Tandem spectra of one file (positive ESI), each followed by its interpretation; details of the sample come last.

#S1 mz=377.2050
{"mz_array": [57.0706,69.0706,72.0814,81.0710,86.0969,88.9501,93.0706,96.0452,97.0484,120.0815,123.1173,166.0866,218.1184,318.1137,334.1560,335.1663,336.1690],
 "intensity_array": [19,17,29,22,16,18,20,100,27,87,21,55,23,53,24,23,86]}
Small ions: 123.1173 C9H15+, 120.0815 C8H10N+, 96.0452 C5H6NO+, 93.0706 C7H9+, 86.0969 C5H12N+, 72.0814 C4H10N+, 69.0706 C5H9+, 57.0706 C4H9+. Often a marker: 120.0815 (phenylalanine immonium), 86.0969 (leucine or isoleucine immonium); isomers are possible. Formula: undetermined. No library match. Observed at 12.8 min.

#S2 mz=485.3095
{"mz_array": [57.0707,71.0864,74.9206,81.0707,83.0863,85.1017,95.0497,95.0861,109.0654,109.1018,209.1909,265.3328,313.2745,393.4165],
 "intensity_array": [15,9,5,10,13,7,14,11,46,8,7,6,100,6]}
Small ions: 109.1018 C8H13+, 109.0654 C7H9O+, 95.0861 C7H11+, 95.0497 C6H7O+, 85.1017 C6H13+, 83.0863 C6H11+, 81.0707 C6H9+, 71.0864 C5H11+, 57.0707 C4H9+. Formula candidates: C26H45O8+, score 0.25. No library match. Observed at 12.8 min.

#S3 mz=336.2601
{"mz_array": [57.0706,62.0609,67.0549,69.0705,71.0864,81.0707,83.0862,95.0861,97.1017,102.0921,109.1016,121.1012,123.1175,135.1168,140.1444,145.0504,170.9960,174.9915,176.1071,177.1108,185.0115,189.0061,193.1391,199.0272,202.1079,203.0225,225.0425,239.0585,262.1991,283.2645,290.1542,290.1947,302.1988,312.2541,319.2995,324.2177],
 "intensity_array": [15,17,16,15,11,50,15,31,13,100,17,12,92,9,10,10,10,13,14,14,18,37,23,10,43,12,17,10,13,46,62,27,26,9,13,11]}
Small ions: 123.1175 C9H15+, 121.1012 C9H13+, 109.1016 C8H13+, 102.0921 C5H12NO+, 97.1017 C7H13+, 95.0861 C7H11+, 83.0862 C6H11+, 81.0707 C6H9+, 71.0864 C5H11+, 69.0705 C5H9+, 67.0549 C5H7+, 62.0609 C2H8NO+, 57.0706 C4H9+. Formula: undetermined. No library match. Observed at 12.8 min.

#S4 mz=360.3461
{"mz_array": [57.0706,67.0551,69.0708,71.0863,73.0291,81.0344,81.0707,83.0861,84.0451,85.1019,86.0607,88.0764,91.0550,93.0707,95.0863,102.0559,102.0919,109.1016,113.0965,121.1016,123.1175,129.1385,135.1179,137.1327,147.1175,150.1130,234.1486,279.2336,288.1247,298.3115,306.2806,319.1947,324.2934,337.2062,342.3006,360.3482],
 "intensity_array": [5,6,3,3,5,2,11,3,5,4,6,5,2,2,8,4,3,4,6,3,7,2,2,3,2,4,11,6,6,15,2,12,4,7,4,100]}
Small ions: 150.1130 C6H16NO3+, 147.1175 C11H15+, 137.1327 C10H17+, 135.1179 C10H15+, 123.1175 C9H15+, 121.1016 C9H13+, 113.0965 C7H13O+, 109.1016 C8H13+, 102.0919 C5H12NO+, 102.0559 C4H8NO2+, 95.0863 C7H11+, 93.0707 C7H9+, 91.0550 C7H7+, 88.0764 C4H10NO+, 86.0607 C4H8NO+, 85.1019 C6H13+, 84.0451 C4H6NO+, 83.0861 C6H11+, 81.0707 C6H9+, 81.0344 C5H5O+, 73.0291 C3H5O2+, 71.0863 C5H11+, 69.0708 C5H9+, 67.0551 C5H7+, 57.0706 C4H9+. Often a marker: 84.0451 (glutamate or glutamine fragment); isomers are possible. Formula: undetermined. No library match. Observed at 12.8 min.

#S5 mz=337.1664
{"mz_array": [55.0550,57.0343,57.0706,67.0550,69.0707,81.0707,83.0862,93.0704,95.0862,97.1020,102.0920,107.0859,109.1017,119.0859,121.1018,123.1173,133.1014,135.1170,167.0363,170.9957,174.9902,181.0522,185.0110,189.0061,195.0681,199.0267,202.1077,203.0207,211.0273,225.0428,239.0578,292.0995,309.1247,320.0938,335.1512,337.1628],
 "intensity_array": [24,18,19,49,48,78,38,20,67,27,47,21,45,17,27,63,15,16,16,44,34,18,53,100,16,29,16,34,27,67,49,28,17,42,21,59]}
Small ions: 135.1170 C10H15+, 133.1014 C10H13+, 123.1173 C9H15+, 121.1018 C9H13+, 119.0859 C9H11+, 109.1017 C8H13+, 107.0859 C8H11+, 102.0920 C5H12NO+, 97.1020 C7H13+, 95.0862 C7H11+, 93.0704 C7H9+, 83.0862 C6H11+, 81.0707 C6H9+, 69.0707 C5H9+, 67.0550 C5H7+, 57.0706 C4H9+, 57.0343 C3H5O+, 55.0550 C4H7+. Formula: undetermined. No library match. Observed at 12.8 min.

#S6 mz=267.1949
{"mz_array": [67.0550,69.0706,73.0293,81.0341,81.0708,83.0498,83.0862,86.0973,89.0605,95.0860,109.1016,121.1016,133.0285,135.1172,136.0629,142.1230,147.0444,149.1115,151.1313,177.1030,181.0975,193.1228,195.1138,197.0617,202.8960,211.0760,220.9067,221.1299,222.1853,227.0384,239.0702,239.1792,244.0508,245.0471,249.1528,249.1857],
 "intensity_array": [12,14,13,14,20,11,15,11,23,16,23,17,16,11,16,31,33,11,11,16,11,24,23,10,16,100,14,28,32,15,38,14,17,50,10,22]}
Losses from the precursor: H2O to 249.1857. Small ions: 135.1172 C10H15+, 121.1016 C9H13+, 109.1016 C8H13+, 95.0860 C7H11+, 89.0605 C4H9O2+, 86.0973 C5H12N+, 83.0862 C6H11+, 83.0498 C5H7O+, 81.0708 C6H9+, 81.0341 C5H5O+, 73.0293 C3H5O2+, 69.0706 C5H9+, 67.0550 C5H7+. Often a marker: 89.0605 (polyethylene glycol unit); isomers are possible. Formula: undetermined. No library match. Observed at 12.8 min.

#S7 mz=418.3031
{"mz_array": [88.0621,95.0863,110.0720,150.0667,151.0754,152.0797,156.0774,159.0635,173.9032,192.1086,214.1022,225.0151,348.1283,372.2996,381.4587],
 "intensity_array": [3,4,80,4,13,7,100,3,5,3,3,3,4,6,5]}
Small ions: 156.0774 C6H10N3O2+, 110.0720 C5H8N3+. Often a marker: 110.0720 (histidine immonium); isomers are possible. Formula: undetermined. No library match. Observed at 12.8 min.

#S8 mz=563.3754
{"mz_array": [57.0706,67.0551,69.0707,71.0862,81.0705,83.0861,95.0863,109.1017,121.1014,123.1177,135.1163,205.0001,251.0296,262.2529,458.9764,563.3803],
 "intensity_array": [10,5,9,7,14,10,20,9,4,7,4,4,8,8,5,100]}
[M+Na]+ of C27H56O10; best candidate, uncertain: PPG (9), CC(O)COC(C)COC(C)COC(C)COC(C)COC(C)COC(C)COC(C)COC(C)CO. Another ion of the same compound would help confirm this. Observed at 12.8 min.
Annotated peaks: 57.0706 = C4H9+; 67.0551 = C5H7+; 69.0707 = C5H9+; 71.0862 = C5H11+; 81.0705 = C6H9+; 83.0861 = C6H11+; 95.0863 = C7H11+; 109.1017 = C8H13+; 121.1014 = C9H13+; 123.1177 = C9H15+; 563.3803 = C27H56NaO10+ (precursor)

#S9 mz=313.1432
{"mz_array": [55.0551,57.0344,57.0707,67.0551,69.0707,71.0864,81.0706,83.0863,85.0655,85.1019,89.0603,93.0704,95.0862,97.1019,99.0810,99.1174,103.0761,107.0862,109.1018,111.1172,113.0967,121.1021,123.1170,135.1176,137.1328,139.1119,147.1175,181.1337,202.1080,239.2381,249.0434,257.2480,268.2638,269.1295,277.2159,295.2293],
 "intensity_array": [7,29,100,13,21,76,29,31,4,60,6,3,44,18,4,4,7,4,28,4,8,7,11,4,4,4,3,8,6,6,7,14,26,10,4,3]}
Likely formula C19H20O4 ([M+H]+, ion C19H21O4+). Observed at 12.8 min.
Annotated peaks: 55.0551 = C4H7+; 57.0344 = C3H5O+; 57.0707 = C4H9+; 67.0551 = C5H7+; 69.0707 = C5H9+; 71.0864 = C5H11+; 81.0706 = C6H9+; 83.0863 = C6H11+; 85.1019 = C6H13+; 95.0862 = C7H11+; 97.1019 = C7H13+; 99.0810 = C6H11O+; 103.0761 = C5H11O2+; 107.0862 = C8H11+; 109.1018 = C8H13+; 111.1172 = C8H15+; 113.0967 = C7H13O+; 121.1021 = C9H13+ loss of C10H8O4; 123.1170 = C9H15+ loss of C10H6O4; 135.1176 = C10H15+ loss of C9H6O4; 139.1119 = C9H15O+ loss of C10H6O3

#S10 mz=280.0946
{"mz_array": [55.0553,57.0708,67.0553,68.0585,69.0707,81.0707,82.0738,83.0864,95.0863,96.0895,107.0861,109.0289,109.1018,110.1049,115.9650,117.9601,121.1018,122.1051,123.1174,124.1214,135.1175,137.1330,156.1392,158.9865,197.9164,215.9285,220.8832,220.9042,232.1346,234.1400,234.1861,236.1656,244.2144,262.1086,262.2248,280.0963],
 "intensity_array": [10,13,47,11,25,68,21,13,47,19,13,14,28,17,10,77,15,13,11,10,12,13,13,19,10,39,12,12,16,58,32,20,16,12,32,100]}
Small ions: 156.1392 C9H18NO+, 123.1174 C9H15+, 121.1018 C9H13+, 109.1018 C8H13+, 109.0289 C6H5O2+, 107.0861 C8H11+, 95.0863 C7H11+, 83.0864 C6H11+, 81.0707 C6H9+, 69.0707 C5H9+, 57.0708 C4H9+. Formula: undetermined. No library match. Observed at 12.8 min.

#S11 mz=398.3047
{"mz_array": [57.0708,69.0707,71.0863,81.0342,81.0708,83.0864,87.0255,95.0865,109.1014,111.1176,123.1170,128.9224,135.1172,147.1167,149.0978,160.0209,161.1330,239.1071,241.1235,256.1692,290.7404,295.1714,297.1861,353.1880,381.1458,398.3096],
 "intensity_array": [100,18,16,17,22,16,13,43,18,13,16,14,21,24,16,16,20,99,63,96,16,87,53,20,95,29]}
Small ions: 161.1330 C12H17+, 135.1172 C10H15+, 123.1170 C9H15+, 111.1176 C8H15+, 109.1014 C8H13+, 95.0865 C7H11+, 83.0864 C6H11+, 81.0708 C6H9+, 81.0342 C5H5O+, 71.0863 C5H11+, 69.0707 C5H9+, 57.0708 C4H9+. Formula: undetermined. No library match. Observed at 12.8 min.

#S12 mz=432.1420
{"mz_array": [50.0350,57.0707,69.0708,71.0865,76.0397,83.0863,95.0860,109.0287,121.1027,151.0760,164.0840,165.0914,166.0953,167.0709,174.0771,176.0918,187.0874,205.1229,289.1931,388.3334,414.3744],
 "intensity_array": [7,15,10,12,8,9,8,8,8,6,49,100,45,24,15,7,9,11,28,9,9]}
Small ions: 174.0771 C7H12NO4+, 109.0287 C6H5O2+, 95.0860 C7H11+, 83.0863 C6H11+, 76.0397 C2H6NO2+, 71.0865 C5H11+, 69.0708 C5H9+, 57.0707 C4H9+. Formula: undetermined. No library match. Observed at 12.8 min.

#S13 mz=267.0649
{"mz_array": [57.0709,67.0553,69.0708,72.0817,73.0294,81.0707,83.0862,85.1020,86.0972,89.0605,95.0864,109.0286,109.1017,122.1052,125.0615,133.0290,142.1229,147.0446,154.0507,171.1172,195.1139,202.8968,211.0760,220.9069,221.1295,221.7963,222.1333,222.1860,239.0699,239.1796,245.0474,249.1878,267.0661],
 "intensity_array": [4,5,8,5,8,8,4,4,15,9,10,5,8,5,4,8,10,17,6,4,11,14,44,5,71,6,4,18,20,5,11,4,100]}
Small ions: 109.1017 C8H13+, 109.0286 C6H5O2+, 95.0864 C7H11+, 89.0605 C4H9O2+, 86.0972 C5H12N+, 85.1020 C6H13+, 83.0862 C6H11+, 81.0707 C6H9+, 72.0817 C4H10N+, 69.0708 C5H9+. Often a marker: 86.0972 (leucine or isoleucine immonium); isomers are possible. Formula: undetermined. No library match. Observed at 12.8 min.

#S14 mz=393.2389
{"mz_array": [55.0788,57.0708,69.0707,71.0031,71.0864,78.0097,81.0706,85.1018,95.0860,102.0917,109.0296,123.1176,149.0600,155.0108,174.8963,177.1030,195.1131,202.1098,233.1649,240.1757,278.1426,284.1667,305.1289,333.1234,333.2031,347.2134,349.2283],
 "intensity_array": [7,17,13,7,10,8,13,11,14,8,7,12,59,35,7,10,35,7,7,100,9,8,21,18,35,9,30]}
Small ions: 123.1176 C9H15+, 102.0917 C5H12NO+, 95.0860 C7H11+, 85.1018 C6H13+, 81.0706 C6H9+, 71.0864 C5H11+, 69.0707 C5H9+, 57.0708 C4H9+. Formula: undetermined. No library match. Observed at 12.8 min.

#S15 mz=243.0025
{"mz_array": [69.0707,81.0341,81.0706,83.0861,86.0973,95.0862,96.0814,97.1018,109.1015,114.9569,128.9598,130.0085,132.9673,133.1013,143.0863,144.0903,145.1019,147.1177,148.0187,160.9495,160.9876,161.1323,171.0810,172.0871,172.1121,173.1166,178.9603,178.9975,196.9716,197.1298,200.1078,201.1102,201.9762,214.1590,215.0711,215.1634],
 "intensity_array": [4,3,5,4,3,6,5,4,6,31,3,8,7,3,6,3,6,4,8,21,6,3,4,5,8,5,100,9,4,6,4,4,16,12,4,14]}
Formula: undetermined. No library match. Observed at 12.8 min.

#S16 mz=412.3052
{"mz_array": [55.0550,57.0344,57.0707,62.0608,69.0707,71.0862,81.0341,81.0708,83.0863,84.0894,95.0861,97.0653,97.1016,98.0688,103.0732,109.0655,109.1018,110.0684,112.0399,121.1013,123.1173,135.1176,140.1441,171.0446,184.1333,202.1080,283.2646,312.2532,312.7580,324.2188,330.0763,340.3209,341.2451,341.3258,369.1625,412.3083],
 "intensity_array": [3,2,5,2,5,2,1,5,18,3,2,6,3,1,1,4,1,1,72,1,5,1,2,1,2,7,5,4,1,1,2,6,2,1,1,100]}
Tentative composition C23H42NO5+. Observed at 12.9 min.
Annotated peaks: 57.0707 = C4H9+; 69.0707 = C5H9+; 81.0708 = C6H9+; 83.0863 = C6H11+; 97.0653 = C6H9O+; 97.1016 = C7H13+; 109.0655 = C7H9O+; 112.0399 = C5H6NO2+; 123.1173 = C9H15+; 202.1080 = C9H16NO4+; 283.2646 = C18H35O2+ loss of C5H7NO3; 412.3083 = C23H42NO5+ (precursor)

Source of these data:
Source given for the study: cereal vinegar sediment (food)
Instrument: Q Exactive HF-X
Material: cereal vinegar sediment
Extract: 80% methanol
Method: positive mode, HSS T3, Q Exactive HF-X
Data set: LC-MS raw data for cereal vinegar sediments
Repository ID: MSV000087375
